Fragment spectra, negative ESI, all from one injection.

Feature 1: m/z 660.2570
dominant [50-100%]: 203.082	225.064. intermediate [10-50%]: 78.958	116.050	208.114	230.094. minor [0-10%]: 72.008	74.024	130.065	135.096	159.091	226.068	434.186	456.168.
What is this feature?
Fragments with one fitting formula: 159.091 C10H11N2-, 130.065 C9H8N-, 116.050 C8H6N-.

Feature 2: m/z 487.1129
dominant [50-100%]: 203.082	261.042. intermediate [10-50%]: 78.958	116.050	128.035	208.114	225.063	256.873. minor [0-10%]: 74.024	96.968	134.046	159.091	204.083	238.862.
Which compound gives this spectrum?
Fragments with one fitting formula: 159.091 C10H11N2-, 128.035 C5H6NO3-, 116.050 C8H6N-, 74.024 C2H4NO2-.

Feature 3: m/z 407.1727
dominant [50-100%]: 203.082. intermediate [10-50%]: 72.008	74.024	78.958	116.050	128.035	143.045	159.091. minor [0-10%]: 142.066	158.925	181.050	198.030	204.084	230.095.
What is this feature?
Possibly a dimer of the ion at 203.082. Fragments with one fitting formula: 159.091 C10H11N2-, 143.045 C5H7N2O3-, 142.066 C10H8N-, 128.035 C5H6NO3-, 116.050 C8H6N-, 74.024 C2H4NO2-. Often a marker: 74.024 (glycinate); isomers are possible.

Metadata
Study organism: Rattus norvegicus
Acquired on: Thermo Q Exactive HF-X Orbitrap
Preparation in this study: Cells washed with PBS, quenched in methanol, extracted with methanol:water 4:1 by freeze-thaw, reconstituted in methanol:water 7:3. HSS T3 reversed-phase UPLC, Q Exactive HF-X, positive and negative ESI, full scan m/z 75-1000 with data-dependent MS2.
Method: negative ion mode, reversed phase HSS T3
Sample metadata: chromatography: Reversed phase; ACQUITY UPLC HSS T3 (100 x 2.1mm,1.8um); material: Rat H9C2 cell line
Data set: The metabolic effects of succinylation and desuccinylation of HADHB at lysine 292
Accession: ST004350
